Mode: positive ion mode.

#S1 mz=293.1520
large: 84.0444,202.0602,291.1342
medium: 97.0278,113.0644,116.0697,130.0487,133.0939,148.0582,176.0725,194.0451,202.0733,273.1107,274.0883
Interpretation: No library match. No formula scored well. Small ions: 116.0697 C5H10NO2+. Retention time: 45 s.

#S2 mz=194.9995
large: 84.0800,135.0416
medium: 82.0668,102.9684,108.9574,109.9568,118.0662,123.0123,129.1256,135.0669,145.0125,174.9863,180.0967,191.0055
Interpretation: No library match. No formula scored well. Retention time: 33 s.

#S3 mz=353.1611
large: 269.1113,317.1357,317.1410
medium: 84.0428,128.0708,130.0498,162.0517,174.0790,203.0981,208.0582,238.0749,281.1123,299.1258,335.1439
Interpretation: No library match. No formula scored well. Mass differences fit 2 H2O to 317.1357, 3 H2O to 299.1258. Retention time: 56 s.

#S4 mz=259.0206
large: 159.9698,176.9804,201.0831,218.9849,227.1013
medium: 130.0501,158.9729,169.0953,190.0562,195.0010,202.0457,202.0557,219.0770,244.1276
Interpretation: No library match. No formula scored well. Mass differences fit CH2O2 + H2O to 195.0010. Retention time: 36 s.

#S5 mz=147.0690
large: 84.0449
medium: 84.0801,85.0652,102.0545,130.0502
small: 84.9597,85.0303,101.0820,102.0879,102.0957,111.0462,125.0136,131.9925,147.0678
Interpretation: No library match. No formula scored well. Small ions: 85.0303 C4H5O2+, 84.0801 C5H10N+. Retention time: 58 s.

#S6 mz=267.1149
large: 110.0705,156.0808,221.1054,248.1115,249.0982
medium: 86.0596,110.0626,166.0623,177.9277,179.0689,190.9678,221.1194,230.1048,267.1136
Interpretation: Best ion formula, uncertain: C16H15N2O2+. A better scan would help confirm this. Much of the strong signal is not assigned to this ion. Retention time: 67 s.

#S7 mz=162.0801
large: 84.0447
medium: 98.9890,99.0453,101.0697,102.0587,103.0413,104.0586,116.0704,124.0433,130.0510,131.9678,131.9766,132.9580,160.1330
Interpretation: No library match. No formula scored well. Mass differences fit C2H4O2 to 102.0587. Small ions: 101.0697 C4H9N2O+. Retention time: 69 s.

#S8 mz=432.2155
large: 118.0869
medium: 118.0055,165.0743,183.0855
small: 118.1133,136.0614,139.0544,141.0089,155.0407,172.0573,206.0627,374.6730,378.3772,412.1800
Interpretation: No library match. Ranked ion formulas (unconfirmed): C22H30N3O6+ (score 0.14, explains 79%). Small ions: 118.0869 C5H12NO2+. Retention time: 66 s.

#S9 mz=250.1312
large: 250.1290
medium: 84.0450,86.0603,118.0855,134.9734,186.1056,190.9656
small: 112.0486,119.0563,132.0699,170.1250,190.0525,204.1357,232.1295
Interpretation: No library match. No formula scored well. Mass differences fit C5H8O4 to 118.0855. Small ions: 118.0855 C5H12NO2+, 86.0603 C4H8NO+, 84.0450 C4H6NO+. Retention time: 64 s.

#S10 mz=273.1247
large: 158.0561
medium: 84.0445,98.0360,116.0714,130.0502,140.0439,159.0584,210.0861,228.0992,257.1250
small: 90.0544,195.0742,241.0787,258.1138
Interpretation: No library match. No formula scored well. Mass differences fit CH3NO to 228.0992. Small ions: 116.0714 C5H10NO2+, 90.0544 C3H8NO2+. Retention time: 47 s.

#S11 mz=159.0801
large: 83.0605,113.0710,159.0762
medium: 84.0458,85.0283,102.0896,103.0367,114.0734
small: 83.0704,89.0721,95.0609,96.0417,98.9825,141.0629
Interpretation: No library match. No formula scored well. Mass differences fit C2H5NO2 to 84.0458. Retention time: 44 s.

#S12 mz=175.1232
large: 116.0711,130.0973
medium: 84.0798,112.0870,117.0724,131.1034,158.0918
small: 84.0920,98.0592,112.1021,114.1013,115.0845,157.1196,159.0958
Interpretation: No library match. No formula scored well. Retention time: 40 s.

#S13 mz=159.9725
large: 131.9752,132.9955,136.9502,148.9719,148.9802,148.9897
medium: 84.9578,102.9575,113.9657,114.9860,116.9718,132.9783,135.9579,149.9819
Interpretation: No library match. No formula scored well. Mass differences fit CO to 131.9752, CH2O2 to 113.9657. Retention time: 33 s.

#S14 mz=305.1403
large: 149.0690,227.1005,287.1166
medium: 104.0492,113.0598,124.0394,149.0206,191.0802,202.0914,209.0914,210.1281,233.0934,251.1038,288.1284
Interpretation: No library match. No formula scored well. Mass differences fit 3 H2O to 251.1038. Retention time: 81 s.

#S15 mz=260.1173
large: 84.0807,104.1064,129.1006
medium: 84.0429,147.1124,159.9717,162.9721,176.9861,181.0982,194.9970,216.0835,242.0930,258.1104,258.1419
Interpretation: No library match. No formula scored well. Small ions: 104.1064 C5H14NO+, 84.0807 C5H10N+. Retention time: 63 s.

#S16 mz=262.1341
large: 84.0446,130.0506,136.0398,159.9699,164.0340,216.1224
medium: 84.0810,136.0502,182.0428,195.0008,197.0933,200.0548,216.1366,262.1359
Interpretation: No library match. No formula scored well. Small ions: 84.0810 C5H10N+. Retention time: 80 s.

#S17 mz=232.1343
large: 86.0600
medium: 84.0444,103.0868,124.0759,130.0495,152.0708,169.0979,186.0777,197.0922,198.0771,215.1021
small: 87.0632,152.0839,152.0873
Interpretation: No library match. Ranked ion formulas (unconfirmed): C14H18NO2+ (score 0.18, explains 38%). Small ions: 86.0600 C4H8NO+. Retention time: 60 s.

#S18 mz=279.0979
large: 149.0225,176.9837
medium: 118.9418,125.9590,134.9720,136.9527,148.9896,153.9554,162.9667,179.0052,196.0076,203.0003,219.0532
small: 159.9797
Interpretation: Reads as metal adduct ion. Estimated probability 0.58. Retention time: 20 s.

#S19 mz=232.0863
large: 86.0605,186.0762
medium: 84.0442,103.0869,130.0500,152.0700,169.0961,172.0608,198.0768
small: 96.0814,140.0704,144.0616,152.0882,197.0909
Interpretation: Ion C9H14NO6+, likely [M+H]+ of C9H13NO6; structure open. Class: Carboxylic acids and derivatives. Estimated probability 0.83. Retention time: 57 s.
Ranked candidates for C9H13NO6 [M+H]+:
- O=C(O)CC(C(=O)O)N1CCCC1C(=O)O (15%)
- not listed (85%)

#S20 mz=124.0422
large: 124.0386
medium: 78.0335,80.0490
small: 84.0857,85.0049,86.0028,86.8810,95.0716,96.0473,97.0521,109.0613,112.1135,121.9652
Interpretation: Peaks explained: 80.0490 C5H6N+, 78.0335 C5H4N+. Ion C6H6NO2+, likely [M+H]+ of C6H5NO2; structure open. Estimated probability 0.77. Retention time: 71 s.
Ranked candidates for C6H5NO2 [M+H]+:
- nicotinic acid, O=C(O)c1cccnc1 (46%)
- Isonicotinic acid, O=C(O)c1ccncc1 (8%)
- not listed (46%)

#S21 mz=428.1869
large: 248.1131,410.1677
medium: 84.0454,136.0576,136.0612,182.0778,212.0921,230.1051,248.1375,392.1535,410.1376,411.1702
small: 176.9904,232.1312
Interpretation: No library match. No formula scored well. Small ions: 84.0454 C4H6NO+. Retention time: 56 s.

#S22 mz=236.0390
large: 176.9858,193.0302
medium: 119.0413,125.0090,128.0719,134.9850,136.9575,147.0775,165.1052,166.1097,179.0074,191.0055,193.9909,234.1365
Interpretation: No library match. No formula scored well. Mass differences fit C3H6 to 193.9909, HNCO to 193.0302. Retention time: 78 s.

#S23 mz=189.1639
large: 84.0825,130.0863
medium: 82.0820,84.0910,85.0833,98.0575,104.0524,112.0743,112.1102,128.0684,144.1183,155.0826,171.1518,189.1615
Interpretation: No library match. No formula scored well. Mass differences fit H2O to 171.1518. Retention time: 41 s.

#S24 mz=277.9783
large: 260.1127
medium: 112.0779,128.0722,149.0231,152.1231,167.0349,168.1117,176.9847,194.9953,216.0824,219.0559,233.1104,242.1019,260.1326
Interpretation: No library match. No formula scored well. Retention time: 62 s.

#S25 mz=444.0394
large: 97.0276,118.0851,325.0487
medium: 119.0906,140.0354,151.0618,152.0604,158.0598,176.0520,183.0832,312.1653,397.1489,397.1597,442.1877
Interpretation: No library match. Ranked ion formulas (unconfirmed): C18H15NNaO9S+ (score 0.09, explains 70%). Small ions: 118.0851 C5H12NO2+. Retention time: 64 s.

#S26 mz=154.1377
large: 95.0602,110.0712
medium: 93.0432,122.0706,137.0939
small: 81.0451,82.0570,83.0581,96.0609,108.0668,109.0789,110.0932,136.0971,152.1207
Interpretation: Ion C8H16N3+, likely [M+H]+ of C8H15N3; structure open. Estimated probability 0.89. Retention time: 41 s.

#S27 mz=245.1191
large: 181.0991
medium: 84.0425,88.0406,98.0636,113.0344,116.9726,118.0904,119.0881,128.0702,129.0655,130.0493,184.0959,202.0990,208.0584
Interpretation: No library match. No formula scored well. Retention time: 66 s.

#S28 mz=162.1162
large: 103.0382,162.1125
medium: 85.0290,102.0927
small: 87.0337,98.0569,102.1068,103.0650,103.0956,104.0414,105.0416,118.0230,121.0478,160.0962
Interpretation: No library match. No formula scored well. Mass differences fit C2H4O2 to 102.0927. Retention time: 46 s.

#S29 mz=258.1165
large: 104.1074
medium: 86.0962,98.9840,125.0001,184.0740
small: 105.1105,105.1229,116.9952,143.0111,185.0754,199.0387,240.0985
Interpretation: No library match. No formula scored well. Small ions: 104.1074 C5H14NO+, 86.0962 C5H12N+. Retention time: 42 s.
